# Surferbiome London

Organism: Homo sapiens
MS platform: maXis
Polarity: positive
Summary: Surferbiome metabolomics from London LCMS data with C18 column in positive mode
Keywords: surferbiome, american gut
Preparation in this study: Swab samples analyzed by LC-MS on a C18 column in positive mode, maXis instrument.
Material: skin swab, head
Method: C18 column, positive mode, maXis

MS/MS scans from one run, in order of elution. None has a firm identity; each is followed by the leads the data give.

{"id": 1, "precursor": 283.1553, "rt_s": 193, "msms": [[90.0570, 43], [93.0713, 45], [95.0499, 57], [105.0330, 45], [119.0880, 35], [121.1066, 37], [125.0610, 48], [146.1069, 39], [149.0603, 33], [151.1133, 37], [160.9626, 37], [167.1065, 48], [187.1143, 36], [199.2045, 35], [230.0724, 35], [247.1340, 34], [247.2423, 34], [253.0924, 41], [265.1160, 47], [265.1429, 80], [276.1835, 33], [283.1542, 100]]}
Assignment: Best ion formula, uncertain: C15H23O5+. Much of the strong signal is not assigned to this ion.

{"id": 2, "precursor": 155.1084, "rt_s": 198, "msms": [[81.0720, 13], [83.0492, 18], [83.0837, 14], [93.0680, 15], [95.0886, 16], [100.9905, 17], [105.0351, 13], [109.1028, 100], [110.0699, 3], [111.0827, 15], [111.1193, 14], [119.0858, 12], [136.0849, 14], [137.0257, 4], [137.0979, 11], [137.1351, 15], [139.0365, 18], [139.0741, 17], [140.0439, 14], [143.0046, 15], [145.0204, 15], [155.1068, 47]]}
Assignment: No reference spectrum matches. No formula scored well. Mass differences fit H2O to 137.0979, 2 H2O to 119.0858, CH2O2 to 109.1028. Small ions: 83.0492 C5H7O+.

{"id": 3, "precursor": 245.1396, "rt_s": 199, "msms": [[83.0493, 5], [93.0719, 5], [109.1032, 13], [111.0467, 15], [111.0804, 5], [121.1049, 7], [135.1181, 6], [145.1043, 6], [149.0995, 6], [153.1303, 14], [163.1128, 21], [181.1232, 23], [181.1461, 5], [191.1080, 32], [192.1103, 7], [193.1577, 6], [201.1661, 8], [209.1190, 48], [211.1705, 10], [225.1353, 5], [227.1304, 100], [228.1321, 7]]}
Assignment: Best ion formula, uncertain: C12H21O5+. This scan alone may not settle the call.

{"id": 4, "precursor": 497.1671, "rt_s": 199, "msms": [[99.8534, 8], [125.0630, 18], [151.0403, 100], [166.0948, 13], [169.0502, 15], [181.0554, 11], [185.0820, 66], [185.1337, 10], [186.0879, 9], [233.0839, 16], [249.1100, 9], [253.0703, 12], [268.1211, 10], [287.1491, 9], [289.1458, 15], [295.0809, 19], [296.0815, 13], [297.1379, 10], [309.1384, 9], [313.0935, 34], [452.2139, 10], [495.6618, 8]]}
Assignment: Best ion formula, uncertain: C23H29O12+. This scan alone may not settle the call.

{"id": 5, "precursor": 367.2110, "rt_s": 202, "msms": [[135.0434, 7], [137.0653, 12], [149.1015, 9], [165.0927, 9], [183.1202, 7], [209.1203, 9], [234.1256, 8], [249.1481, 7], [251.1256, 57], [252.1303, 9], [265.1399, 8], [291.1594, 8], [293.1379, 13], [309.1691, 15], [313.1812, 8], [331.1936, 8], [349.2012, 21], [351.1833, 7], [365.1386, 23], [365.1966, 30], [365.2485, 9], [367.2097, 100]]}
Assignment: Best ion formula, uncertain: C18H32NaO6+. This scan alone may not settle the call.

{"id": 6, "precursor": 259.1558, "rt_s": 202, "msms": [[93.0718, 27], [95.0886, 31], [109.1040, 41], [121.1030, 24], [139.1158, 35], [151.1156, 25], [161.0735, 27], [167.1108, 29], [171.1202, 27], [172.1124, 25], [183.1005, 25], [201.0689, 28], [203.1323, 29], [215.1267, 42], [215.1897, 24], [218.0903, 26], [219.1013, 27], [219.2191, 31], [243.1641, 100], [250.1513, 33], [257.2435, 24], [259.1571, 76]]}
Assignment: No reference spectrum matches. No formula scored well. Small ions: 172.1124 C12H14N+.

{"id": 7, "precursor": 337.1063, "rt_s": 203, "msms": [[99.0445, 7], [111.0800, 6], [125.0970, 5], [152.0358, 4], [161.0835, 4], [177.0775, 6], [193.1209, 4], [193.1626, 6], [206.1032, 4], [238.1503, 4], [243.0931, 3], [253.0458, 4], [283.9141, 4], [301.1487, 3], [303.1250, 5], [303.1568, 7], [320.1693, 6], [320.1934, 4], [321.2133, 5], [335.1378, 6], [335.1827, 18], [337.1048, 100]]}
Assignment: Best ion formula, uncertain: C18H18NaO5+. This ion alone may not settle the call.

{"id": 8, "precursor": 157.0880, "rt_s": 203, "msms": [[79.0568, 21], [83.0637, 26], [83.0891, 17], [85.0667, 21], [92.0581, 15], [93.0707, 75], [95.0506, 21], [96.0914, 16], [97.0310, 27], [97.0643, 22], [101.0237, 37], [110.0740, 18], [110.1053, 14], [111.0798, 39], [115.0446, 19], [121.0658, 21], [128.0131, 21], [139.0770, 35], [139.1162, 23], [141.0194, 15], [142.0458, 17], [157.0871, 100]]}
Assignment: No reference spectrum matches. No formula scored well. Mass differences fit H2O to 139.0770, 2 H2O to 121.0658, C4H8 to 101.0237, CH2O2 + H2O to 93.0707. Small ions: 101.0237 C4H5O3+.

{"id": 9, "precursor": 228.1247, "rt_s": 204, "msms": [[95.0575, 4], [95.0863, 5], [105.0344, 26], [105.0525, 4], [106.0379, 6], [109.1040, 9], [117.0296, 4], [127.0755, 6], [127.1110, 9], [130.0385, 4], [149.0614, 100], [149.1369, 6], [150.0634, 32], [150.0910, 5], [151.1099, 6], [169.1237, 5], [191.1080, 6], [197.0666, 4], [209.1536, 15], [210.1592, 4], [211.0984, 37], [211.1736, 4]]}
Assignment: The ion is C11H18NO4+. This scan alone may not settle the call. Much of the strong signal is not assigned to this ion.

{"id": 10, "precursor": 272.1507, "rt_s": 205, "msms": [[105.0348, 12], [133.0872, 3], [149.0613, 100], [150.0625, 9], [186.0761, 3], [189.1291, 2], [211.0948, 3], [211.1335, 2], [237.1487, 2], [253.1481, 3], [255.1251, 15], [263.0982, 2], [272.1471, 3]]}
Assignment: Best ion formula, uncertain: C13H22NO5+. This scan alone may not settle the call. Much of the strong signal is not assigned to this ion.

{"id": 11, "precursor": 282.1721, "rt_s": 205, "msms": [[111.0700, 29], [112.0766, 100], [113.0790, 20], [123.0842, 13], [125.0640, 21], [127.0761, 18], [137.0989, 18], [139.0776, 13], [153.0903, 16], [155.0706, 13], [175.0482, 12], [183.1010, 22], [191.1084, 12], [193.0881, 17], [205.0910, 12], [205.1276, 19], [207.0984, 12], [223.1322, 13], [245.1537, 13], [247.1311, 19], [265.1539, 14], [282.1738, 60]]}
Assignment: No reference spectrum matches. No formula scored well. Mass differences fit C3H9NO2 to 191.1084. Small ions: 155.0706 C8H11O3+.

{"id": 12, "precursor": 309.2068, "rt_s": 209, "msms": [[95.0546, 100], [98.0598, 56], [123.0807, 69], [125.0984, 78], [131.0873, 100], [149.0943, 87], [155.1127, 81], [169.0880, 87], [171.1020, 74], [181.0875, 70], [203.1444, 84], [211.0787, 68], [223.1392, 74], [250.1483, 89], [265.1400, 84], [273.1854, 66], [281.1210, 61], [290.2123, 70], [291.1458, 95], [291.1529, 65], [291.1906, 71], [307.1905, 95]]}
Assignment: Best ion formula, uncertain: C18H29O4+. This scan alone may not settle the call. Much of the strong signal is not assigned to this ion.

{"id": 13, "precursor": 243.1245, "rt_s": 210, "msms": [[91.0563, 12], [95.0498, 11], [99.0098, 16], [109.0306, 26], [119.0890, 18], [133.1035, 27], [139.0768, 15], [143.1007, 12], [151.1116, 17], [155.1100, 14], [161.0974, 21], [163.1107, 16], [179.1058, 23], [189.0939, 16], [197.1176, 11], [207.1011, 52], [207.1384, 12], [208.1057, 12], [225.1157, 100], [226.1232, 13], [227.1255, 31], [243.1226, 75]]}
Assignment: Best ion formula, uncertain: C12H19O5+. This scan alone may not settle the call.

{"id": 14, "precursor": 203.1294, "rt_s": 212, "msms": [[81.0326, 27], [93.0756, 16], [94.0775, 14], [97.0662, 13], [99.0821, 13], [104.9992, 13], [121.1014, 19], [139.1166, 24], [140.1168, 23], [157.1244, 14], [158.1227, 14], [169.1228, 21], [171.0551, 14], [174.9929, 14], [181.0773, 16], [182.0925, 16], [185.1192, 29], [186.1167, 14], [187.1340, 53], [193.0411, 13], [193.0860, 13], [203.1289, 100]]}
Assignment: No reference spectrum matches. No formula scored well. Small ions: 140.1168 C7H14N3+.

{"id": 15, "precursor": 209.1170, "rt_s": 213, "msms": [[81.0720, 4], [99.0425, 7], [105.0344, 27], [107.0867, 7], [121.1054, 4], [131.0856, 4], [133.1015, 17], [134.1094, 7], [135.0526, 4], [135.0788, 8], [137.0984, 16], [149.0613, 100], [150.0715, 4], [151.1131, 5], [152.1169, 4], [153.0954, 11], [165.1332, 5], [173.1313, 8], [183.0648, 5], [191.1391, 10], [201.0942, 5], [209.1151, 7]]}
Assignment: Best ion formula, uncertain: C12H17O3+. Much of the strong signal is not assigned to this ion.
